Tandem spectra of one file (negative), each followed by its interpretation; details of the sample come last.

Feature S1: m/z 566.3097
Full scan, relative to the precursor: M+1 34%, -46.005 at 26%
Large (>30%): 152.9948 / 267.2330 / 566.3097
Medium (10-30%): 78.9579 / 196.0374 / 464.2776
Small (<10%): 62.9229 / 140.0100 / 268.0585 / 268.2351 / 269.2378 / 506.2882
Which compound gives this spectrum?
Ion formula probably C26H49NO10P-. tR 549 s. Energy setting: 40.
Assigned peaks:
  78.9579 O3P-
  140.0100 C2H7NO4P-
  152.9948 C3H6O5P-
  196.0374 C5H11NO5P-
  267.2330 C17H31O2-
  464.2776 C22H43NO7P-
  566.3097 C26H49NO10P- precursor

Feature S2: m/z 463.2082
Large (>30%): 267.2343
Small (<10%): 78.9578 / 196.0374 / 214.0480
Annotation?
Ion formula probably C19H37NaO9P-. This ion alone may not settle the call. tR 548 s. Energy setting: 40.

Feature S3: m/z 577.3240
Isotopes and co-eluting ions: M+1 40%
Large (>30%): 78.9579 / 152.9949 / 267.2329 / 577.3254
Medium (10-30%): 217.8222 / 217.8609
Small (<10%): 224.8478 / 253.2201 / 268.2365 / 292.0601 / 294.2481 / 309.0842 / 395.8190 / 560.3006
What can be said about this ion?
Ion formula probably C27H50N2O9P-. tR 547 s. Energy setting: 40.
Assigned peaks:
  78.9579 O3P-
  152.9949 C3H6O5P-
  267.2329 C17H31O2-
  577.3254 C27H50N2O9P- precursor

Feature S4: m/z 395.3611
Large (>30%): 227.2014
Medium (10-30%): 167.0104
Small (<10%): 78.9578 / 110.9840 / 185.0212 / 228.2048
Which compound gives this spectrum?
Tentative formulas, best first: C24H47N2O2- 0.16. The spectrum may be mixed. tR 542 s. Energy setting: 40.

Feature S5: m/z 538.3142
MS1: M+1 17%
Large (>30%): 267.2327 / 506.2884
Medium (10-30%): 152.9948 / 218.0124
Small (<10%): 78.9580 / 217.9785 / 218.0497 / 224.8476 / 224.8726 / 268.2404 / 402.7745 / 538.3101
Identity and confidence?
Ion formula probably C25H49NO9P-. Likely class: Glycerophospholipids. This ion alone may not settle the call. tR 546 s. Energy setting: 40.
Assigned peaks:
  78.9580 O3P-
  152.9948 C3H6O5P-
  218.0124 C11H7O3P-•
  267.2327 C17H31O2-
  506.2884 C24H45NO8P-
  538.3101 C25H49NO9P- precursor

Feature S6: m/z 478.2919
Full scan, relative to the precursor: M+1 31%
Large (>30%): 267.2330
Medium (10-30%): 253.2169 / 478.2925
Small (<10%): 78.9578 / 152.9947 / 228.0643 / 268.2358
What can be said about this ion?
Ion C23H45NO7P-, likely [M-H]- of C23H46NO7P; structure open. tR 543 s. Energy setting: 40.
Candidates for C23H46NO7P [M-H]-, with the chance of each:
  CCCCCCCC=CCCCCCCCC(=O)OCC(O)COP(=O)(O)OCCNC (in silico): 13%
  CCCCCCC1CC1CCCCCCCC(=O)OCC(O)COP(=O)(O)OCCNC (in silico): 3%
  not listed: 84%
Assigned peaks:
  78.9578 O3P-
  152.9947 C3H6O5P-
  253.2169 C16H29O2-
  267.2330 C17H31O2-
  478.2925 C23H45NO7P- precursor

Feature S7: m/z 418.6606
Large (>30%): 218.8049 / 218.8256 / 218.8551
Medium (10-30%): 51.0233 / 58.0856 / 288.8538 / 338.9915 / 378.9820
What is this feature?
Likely inorganic or metal-containing ion. tR 550 s. Energy setting: 40.

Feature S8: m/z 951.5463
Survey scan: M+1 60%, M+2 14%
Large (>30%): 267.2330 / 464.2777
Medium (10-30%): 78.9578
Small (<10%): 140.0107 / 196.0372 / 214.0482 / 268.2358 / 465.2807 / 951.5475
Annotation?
Ion formula probably C44H86N2NaO14P2-. This ion alone may not settle the call. tR 553 s. Energy setting: 40.
Assigned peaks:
  78.9578 O3P-
  267.2330 C17H31O2-
  951.5475 C44H86N2NaO14P2- precursor

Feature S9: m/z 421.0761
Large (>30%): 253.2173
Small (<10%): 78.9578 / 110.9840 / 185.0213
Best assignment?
Likely multiply charged ion. This ion alone may not settle the call. The spectrum may be mixed. tR 554 s. Energy setting: 40.

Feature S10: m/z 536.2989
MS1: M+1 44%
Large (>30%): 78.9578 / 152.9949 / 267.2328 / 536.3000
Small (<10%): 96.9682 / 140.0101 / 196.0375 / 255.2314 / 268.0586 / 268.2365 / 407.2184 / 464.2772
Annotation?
Likely the lipid LPS 19:1 (C25H48NO9P, [M-H]-). tR 548 s. Energy setting: 40.
Assigned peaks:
  78.9578 O3P-
  152.9949 C3H6O5P-
  196.0375 C5H11NO5P-
  267.2328 C17H31O2-
  464.2772 C22H43NO7P-
  536.3000 C25H47NO9P- precursor

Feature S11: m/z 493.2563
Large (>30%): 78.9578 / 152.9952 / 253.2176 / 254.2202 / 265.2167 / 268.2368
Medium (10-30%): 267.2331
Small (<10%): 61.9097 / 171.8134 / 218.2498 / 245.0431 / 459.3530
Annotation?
Ion C23H42O9P-, likely [M-H]- of C23H43O9P; structure open. Likely class: Glycerophospholipids. The spectrum may be mixed. tR 552 s. Energy setting: 40.
Assigned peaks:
  78.9578 O3P-
  152.9952 C3H6O5P-
  253.2176 C16H29O2-
  265.2167 C17H29O2-
  267.2331 C17H31O2-

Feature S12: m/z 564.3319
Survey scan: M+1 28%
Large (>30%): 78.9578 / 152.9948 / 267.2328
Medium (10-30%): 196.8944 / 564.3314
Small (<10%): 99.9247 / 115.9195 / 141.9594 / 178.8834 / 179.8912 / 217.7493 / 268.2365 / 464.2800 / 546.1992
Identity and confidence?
Likely the lipid LPS 21:1 (C27H52NO9P, [M-H]-). tR 549 s. Energy setting: 40.
Assigned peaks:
  78.9578 O3P-
  152.9948 C3H6O5P-
  267.2328 C17H31O2-
  564.3314 C27H51NO9P- precursor

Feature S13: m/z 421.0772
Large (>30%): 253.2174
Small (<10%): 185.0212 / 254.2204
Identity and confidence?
Likely multiply charged ion. This ion alone may not settle the call. tR 552 s. Energy setting: 40.

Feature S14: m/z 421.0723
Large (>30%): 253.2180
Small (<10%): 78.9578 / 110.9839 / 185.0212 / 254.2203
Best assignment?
Likely multiply charged ion. This ion alone may not settle the call. The spectrum may be mixed. tR 542 s. Energy setting: 40.

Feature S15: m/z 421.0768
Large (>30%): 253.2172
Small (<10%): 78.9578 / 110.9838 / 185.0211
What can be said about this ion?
Likely multiply charged ion. This ion alone may not settle the call. The spectrum may be mixed. tR 547 s. Energy setting: 40.

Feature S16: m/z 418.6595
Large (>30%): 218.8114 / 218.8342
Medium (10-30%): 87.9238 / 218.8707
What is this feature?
Likely inorganic or metal-containing ion. tR 545 s. Energy setting: 40.

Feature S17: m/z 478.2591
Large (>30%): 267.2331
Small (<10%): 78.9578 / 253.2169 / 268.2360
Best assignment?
Ion C22H41NO8P-, likely [M-H]- of C22H42NO8P; structure open. This scan alone may not settle the call. The spectrum may be mixed. tR 545 s. Energy setting: 40.
Candidates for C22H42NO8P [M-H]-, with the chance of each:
  CCCCCCC=CCCCCCCCC(=O)OCCCOP(=O)(O)OCC(N)C(=O)O: 6%
  CCCCCCC=CCCCCCCCC(=O)OCC(O)COP(=O)(O)OCCNC=O (in silico): 3%
  CCCCCC=CCCCCCCCC(=O)NCCOP(=O)(O)OCC(O)COC(C)=O: 3%
  CCCCC=CCCCCCCCC(=O)NCCOP(=O)(O)OCC(O)COC(=O)CC: 3%
  not listed: 85%
Assigned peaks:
  78.9578 O3P-
  253.2169 C16H29O2-
  267.2331 C17H31O2-

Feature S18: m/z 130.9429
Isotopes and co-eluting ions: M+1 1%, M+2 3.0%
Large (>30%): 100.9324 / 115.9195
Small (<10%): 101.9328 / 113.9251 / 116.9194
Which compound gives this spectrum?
Likely inorganic or metal-containing ion. tR 548 s. Energy setting: 40.

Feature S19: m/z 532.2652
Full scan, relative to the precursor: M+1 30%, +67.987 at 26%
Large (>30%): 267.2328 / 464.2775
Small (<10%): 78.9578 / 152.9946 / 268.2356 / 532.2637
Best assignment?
Ion formula probably C25H43NO9P-. This ion alone may not settle the call. tR 543 s. Energy setting: 40.
Assigned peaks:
  78.9578 O3P-
  267.2328 C17H31O2-
  532.2637 C25H43NO9P- precursor

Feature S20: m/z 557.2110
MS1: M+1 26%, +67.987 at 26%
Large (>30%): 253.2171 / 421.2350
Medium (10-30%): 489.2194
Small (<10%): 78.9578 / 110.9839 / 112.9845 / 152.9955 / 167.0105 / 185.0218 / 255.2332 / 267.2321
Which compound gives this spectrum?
Tentative formulas, best first: C21H38N2O13P- 0.12. tR 552 s. Energy setting: 40.

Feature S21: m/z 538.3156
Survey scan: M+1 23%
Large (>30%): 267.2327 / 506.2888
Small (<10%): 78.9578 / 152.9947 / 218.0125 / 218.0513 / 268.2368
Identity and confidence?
Ion formula probably C25H49NO9P-. This ion alone may not settle the call. tR 544 s. Energy setting: 40.
Assigned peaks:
  78.9578 O3P-
  267.2327 C17H31O2-
  506.2888 C24H45NO8P-

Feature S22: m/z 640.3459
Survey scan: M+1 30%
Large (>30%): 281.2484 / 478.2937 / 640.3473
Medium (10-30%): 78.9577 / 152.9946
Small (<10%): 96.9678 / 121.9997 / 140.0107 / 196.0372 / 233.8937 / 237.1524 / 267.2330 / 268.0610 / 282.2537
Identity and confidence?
Neutral losses: C6H10O5 to 478.2937. Tentative formulas, best first: C29H55NO12P- 0.77. If right, neutral C29H56NO12P, [M-H]-. Assuming C29H55NO12P-: main product ions: 478.2937 C23H45NO7P-, 281.2484 C18H33O2-, 268.0610 C15H10NO4-, 267.2330 C17H31O2-, 196.0372 C5H11NO5P-, 152.9946 C3H6O5P-, 121.9997 C2H5NO3P-, 78.9577 O3P-. tR 551 s. Energy setting: 40.

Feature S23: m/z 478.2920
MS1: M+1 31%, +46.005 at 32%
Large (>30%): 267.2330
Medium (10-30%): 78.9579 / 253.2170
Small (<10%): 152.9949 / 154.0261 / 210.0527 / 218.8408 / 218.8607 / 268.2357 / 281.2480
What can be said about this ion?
Ion C23H45NO7P-, likely [M-H]- of C23H46NO7P; structure open. Likely class: Glycerophospholipids. tR 551 s. Energy setting: 40.
Candidates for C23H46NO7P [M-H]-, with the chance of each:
  CCCCCCCC=CCCCCCCCC(=O)OCC(O)COP(=O)(O)OCCNC (in silico): 13%
  CCCCCCC1CC1CCCCCCCC(=O)OCC(O)COP(=O)(O)OCCNC (in silico): 3%
  not listed: 84%
Assigned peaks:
  78.9579 O3P-
  152.9949 C3H6O5P-
  253.2170 C16H29O2-
  267.2330 C17H31O2-

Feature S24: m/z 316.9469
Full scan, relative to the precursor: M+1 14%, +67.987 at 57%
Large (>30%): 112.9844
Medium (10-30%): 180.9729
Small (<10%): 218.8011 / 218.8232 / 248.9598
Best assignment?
Reads as salt cluster ion (C5HO6F6Na2-). tR 553 s. Energy setting: 40.

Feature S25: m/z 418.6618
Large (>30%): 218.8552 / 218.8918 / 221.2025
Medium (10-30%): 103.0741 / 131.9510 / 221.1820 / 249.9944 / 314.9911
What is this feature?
Likely inorganic or metal-containing ion. This scan alone may not settle the call. tR 553 s. Energy setting: 40.

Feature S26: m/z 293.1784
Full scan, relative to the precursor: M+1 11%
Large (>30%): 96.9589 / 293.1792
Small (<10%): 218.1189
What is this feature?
Ion C14H29O4S-, likely [M-H]- of C14H30O4S; structure open. tR 543 s. Energy setting: 40.
Candidates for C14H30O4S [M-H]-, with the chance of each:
  sodium-tetradecyl-sulfate, CCCCC(CC)CCC(CC(C)C)OS(=O)(=O)O: 30%
  Myristyl sulfate, CCCCCCCCCCCCCCOS(=O)(=O)O: 9%
  tetradecan-3-yl hydrogen sulfate, CCCCCCCCCCCC(CC)OS(=O)(=O)O: 5%
  12-methyltridecyl hydrogen sulfate, CC(C)CCCCCCCCCCCOS(=O)(=O)O: 5%
  7-methyltridecyl hydrogen sulfate, CCCCCCC(C)CCCCCCOS(=O)(=O)O: 4%
  not listed: 47%
Assigned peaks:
  96.9589 HO4S-
  293.1792 C14H29O4S- precursor

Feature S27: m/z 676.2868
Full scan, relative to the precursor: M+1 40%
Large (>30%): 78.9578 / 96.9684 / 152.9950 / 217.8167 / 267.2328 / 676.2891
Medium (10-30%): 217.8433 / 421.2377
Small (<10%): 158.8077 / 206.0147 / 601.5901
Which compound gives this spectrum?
Tentative formulas, best first: C34H47NO11P- 0.27. tR 552 s. Energy setting: 40.

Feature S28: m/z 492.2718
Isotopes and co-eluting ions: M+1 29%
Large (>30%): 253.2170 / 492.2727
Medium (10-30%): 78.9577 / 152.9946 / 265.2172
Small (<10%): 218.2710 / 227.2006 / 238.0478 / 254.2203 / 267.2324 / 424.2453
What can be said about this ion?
Likely the lipid PE 18:1 (C23H44NO8P, [M-H]-). tR 547 s. Energy setting: 40.
Assigned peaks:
  78.9577 O3P-
  152.9946 C3H6O5P-
  238.0478 C7H13NO6P-
  253.2170 C16H29O2-
  265.2172 C17H29O2-
  267.2324 C17H31O2-
  492.2727 C23H43NO8P- precursor

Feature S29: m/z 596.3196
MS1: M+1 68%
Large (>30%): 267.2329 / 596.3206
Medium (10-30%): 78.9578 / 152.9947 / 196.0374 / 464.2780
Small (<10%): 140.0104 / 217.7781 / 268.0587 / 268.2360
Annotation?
Neutral losses: C5H8O4 to 464.2780. tR 544 s. Energy setting: 40.

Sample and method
Sample origin: Edwardsiella tarda
MS platform: Agilent 6470A
Treatment: control (no arginine)
Strain: ATCC 15947
Time: 5 h
Material: Bacterial cells
Medium: M9 minimal medium
Sample: sample source: Wild-type
Title: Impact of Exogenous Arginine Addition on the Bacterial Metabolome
